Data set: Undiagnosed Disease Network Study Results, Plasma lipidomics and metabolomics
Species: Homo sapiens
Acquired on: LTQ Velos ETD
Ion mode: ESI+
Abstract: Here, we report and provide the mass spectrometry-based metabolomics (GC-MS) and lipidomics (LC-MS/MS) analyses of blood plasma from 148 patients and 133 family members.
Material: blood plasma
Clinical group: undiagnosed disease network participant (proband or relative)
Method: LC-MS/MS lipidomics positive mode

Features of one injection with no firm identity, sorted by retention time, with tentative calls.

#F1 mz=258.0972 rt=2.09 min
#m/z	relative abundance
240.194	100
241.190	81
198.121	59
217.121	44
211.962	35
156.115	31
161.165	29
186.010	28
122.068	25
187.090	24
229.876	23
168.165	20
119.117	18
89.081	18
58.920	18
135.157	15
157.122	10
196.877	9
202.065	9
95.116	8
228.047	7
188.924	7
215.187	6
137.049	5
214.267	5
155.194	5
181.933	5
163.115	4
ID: Unknown.

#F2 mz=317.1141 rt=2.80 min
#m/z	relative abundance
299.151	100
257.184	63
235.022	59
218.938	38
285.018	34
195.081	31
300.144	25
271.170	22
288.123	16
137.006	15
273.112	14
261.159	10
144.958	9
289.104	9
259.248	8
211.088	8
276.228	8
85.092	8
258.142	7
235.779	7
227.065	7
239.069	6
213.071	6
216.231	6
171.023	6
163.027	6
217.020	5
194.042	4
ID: Ion formula C16H22KO4+; adduct and structure open. Another ion of the same compound would help confirm this. Much of the strong signal is not assigned to this ion.

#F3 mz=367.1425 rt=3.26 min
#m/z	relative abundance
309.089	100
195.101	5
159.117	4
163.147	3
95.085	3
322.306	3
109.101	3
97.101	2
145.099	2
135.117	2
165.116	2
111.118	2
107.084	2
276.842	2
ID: Formula candidates: C16H23N4O4S+, score 0.25.

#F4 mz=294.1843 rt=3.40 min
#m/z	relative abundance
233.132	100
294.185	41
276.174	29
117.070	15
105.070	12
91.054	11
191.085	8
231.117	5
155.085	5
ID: Likely Amitriptylinoxide, C[N+](C)([O-])CCC=C1c2ccccc2CCc2ccccc21 (C20H23NO, [M+H]+). (p = 0.79).
Peak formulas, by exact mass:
- 91.054 C7H7+ benzyl/tropylium
- 105.070 C8H9+
- 117.070 C9H9+
- 155.085 C12H11+
- 191.085 C15H11+
- 231.117 C18H15+ (loss of C2H9NO)
- 233.132 C18H17+ (piece *CCC=C1c2ccccc2CCc2ccccc21)
- 276.174 C20H22N+ (loss of H2O)
- 294.185 C20H24NO+ (precursor)
Candidates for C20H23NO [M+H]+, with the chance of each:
- Amitriptylinoxide, C[N+](C)([O-])CCC=C1c2ccccc2CCc2ccccc21 0.79
- not listed 0.21

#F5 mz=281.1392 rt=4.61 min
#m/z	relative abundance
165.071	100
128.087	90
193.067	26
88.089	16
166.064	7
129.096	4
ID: Ion formula probably C15H22NO2S+. What was isolated is the M+1 isotope of that ion.

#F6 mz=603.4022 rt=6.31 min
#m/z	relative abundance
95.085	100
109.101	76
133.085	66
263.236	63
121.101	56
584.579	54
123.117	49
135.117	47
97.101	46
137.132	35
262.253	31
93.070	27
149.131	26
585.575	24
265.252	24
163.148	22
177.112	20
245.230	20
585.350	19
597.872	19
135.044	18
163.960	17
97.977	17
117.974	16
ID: Formula candidates: C39H55O5+, score 0.51. The first would be C39H54O5 as [M+H]+. If C39H55O5+: fragments: 265.252 C18H33O+, 263.236 C18H31O+, 163.148 C12H19+, 137.132 C10H17+, 135.117 C10H15+, 135.044 C8H7O2+, 123.117 C9H15+, 121.101 C9H13+, 109.101 C8H13+, 97.101 C7H13+, 95.085 C7H11+, 93.070 C7H9+.

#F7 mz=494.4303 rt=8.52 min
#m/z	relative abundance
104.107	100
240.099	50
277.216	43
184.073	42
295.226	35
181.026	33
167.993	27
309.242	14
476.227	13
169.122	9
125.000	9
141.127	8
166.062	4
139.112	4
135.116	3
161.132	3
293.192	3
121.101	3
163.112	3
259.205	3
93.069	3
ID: Small ions: 169.122 C10H17O2+, 141.127 C9H17O+, 104.107 C5H14NO+. Often a marker: 104.107 (choline); isomers are possible.

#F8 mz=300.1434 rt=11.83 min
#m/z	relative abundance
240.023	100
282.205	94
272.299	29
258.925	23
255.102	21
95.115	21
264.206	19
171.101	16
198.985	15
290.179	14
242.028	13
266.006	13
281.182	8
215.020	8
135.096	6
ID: Neutral losses: C5H7NO3 to 171.101. Small ions: 171.101 C9H15O3+.

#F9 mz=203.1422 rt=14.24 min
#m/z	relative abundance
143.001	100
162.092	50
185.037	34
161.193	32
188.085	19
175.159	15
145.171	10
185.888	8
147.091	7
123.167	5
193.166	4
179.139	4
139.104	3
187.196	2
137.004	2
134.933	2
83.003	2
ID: Ion formula probably C14H19O+. Possibly formed in the source. Much of the strong signal is not assigned to this ion.

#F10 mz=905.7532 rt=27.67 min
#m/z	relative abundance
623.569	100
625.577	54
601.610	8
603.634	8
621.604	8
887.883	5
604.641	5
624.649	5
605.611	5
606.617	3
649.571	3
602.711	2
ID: Ion formula probably C59H101O6+. This scan alone may not settle the call.
